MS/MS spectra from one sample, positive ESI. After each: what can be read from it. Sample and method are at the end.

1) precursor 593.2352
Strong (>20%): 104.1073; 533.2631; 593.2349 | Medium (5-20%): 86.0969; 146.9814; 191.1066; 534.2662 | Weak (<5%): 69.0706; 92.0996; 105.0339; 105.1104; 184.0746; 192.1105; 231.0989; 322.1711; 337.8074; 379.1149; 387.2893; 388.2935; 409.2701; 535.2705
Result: Fragments with one fitting formula: 104.1073 C5H14NO+, 86.0969 C5H12N+. Often a marker: 104.1073 (choline); isomers are possible. RT = 1001 s

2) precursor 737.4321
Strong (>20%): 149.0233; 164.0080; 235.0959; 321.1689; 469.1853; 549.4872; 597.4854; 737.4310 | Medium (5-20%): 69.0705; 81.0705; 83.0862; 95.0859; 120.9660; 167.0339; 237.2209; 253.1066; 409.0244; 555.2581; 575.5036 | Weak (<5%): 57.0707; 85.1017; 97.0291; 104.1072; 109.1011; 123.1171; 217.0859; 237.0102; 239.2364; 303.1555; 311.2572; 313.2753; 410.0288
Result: Fragments with one fitting formula: 95.0859 C7H11+, 83.0862 C6H11+, 81.0705 C6H9+, 69.0705 C5H9+. RT = 1003 s

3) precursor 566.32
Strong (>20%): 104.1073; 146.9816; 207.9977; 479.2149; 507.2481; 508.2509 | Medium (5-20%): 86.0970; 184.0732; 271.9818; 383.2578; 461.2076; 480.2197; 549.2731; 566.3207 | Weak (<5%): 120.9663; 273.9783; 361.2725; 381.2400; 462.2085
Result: Fragments with one fitting formula: 104.1073 C5H14NO+, 86.0970 C5H12N+. Often a marker: 104.1073 (choline); isomers are possible. RT = 1003 s

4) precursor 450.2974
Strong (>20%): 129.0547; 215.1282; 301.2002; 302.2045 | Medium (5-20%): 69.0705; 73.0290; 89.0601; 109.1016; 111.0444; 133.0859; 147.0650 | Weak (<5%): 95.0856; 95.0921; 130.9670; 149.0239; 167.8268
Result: Fragments with one fitting formula: 129.0547 C6H9O3+, 111.0444 C6H7O2+, 109.1016 C8H13+, 89.0601 C4H9O2+, 73.0290 C3H5O2+, 69.0705 C5H9+. RT = 1004 s

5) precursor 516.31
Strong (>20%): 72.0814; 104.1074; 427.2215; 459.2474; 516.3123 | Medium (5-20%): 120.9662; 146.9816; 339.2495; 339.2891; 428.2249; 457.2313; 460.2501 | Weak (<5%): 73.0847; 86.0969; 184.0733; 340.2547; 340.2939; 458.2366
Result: Fragments with one fitting formula: 104.1074 C5H14NO+, 72.0814 C4H10N+. Often a marker: 104.1074 (choline); isomers are possible. RT = 1010 s

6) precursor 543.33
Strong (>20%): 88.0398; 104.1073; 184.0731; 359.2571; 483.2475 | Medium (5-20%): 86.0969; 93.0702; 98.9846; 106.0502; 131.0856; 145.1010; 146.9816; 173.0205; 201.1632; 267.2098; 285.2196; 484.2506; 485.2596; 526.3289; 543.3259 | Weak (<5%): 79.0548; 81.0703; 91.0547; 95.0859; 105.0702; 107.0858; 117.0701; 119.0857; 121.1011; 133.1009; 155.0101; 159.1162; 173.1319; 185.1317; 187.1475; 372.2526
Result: Fragments with one fitting formula: 145.1010 C11H13+, 131.0856 C10H11+, 106.0502 C3H8NO3+, 104.1073 C5H14NO+, 93.0702 C7H9+, 88.0398 C3H6NO2+, 86.0969 C5H12N+. Often a marker: 104.1073 (choline); isomers are possible. RT = 1010 s

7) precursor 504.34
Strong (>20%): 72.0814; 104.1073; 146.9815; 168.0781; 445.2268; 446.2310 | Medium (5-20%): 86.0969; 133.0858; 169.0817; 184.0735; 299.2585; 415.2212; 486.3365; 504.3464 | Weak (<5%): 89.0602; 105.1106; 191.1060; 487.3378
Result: Fragments with one fitting formula: 104.1073 C5H14NO+, 86.0969 C5H12N+, 72.0814 C4H10N+. Often a marker: 104.1073 (choline); isomers are possible. RT = 1011 s

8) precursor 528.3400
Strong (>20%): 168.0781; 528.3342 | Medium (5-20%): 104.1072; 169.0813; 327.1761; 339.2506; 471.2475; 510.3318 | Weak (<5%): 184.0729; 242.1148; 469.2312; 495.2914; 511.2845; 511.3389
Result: Fragments with one fitting formula: 104.1072 C5H14NO+. RT = 1012 s

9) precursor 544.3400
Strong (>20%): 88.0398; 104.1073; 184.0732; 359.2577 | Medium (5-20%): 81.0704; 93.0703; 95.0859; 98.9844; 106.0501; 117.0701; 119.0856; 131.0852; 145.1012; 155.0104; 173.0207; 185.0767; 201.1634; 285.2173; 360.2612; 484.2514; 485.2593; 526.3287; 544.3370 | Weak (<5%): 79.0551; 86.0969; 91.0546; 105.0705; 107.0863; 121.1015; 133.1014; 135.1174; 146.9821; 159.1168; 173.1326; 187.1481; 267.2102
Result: Fragments with one fitting formula: 145.1012 C11H13+, 119.0856 C9H11+, 106.0501 C3H8NO3+, 104.1073 C5H14NO+, 95.0859 C7H11+, 93.0703 C7H9+, 88.0398 C3H6NO2+, 81.0704 C6H9+. Often a marker: 104.1073 (choline); isomers are possible. RT = 1019 s

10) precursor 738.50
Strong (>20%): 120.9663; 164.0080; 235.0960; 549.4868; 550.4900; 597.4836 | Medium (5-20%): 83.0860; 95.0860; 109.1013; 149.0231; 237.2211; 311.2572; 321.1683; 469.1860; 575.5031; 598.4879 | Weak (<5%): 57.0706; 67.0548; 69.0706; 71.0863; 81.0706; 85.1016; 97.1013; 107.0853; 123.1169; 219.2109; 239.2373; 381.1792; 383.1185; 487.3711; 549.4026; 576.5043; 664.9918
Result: Fragments with one fitting formula: 109.1013 C8H13+, 95.0860 C7H11+, 83.0860 C6H11+. RT = 1024 s

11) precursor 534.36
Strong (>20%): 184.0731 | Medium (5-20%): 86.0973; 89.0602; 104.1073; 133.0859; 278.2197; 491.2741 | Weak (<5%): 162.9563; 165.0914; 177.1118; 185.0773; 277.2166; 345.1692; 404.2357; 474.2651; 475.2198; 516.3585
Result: Fragments with one fitting formula: 104.1073 C5H14NO+, 89.0602 C4H9O2+, 86.0973 C5H12N+. RT = 1024 s

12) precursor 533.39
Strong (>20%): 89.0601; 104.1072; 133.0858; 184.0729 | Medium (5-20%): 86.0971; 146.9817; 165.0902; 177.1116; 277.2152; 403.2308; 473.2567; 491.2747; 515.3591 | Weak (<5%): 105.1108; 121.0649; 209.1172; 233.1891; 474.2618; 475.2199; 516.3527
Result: Fragments with one fitting formula: 104.1072 C5H14NO+, 89.0601 C4H9O2+, 86.0971 C5H12N+. Often a marker: 104.1072 (choline), 89.0601 (polyethylene glycol unit); isomers are possible. RT = 1026 s

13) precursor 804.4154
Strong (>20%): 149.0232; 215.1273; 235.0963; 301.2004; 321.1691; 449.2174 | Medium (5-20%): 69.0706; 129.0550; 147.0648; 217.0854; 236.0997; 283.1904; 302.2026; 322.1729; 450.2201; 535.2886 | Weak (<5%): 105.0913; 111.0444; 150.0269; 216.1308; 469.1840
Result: Fragments with one fitting formula: 129.0550 C6H9O3+, 69.0706 C5H9+. RT = 1032 s

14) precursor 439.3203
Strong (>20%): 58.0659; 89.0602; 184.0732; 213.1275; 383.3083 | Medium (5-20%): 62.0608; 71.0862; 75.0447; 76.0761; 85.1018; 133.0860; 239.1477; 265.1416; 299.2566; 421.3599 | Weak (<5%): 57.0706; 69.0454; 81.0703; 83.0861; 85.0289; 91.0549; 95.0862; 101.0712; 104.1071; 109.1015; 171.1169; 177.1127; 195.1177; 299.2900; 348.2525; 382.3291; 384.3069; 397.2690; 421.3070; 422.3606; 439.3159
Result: Fragments with one fitting formula: 133.0860 C6H13O3+, 89.0602 C4H9O2+, 85.1018 C6H13+, 76.0761 C3H10NO+, 75.0447 C3H7O2+, 71.0862 C5H11+, 62.0608 C2H8NO+, 58.0659 C3H8N+. Often a marker: 133.0860 (polyethylene glycol unit), 89.0602 (polyethylene glycol unit); isomers are possible. RT = 1036 s

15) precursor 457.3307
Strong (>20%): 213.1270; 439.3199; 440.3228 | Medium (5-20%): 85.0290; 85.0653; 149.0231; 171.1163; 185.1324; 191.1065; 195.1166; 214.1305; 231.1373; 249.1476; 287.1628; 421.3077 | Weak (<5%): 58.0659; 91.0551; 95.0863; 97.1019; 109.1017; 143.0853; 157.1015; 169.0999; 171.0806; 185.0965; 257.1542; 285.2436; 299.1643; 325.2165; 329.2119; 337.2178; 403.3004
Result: Fragments with one fitting formula: 85.0653 C5H9O+, 85.0290 C4H5O2+. RT = 1036 s

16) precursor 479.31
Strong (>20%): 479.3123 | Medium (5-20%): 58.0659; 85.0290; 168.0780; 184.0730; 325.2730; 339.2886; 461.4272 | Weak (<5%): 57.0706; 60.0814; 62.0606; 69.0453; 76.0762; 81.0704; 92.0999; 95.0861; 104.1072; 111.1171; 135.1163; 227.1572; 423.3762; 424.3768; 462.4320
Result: Fragments with one fitting formula: 104.1072 C5H14NO+, 95.0861 C7H11+, 85.0290 C4H5O2+, 76.0762 C3H10NO+, 69.0453 C3H5N2+, 58.0659 C3H8N+, 57.0706 C4H9+. Often a marker: 104.1072 (choline), 85.0290 (the acylcarnitine marker); isomers are possible. RT = 1037 s

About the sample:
Sample origin: Theonella swinhoei
MS platform: Q Exactive
Preparation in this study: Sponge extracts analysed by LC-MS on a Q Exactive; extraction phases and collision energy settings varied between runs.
Material: sponge tissue
Title: Theonella swinhoei (white chemotype)
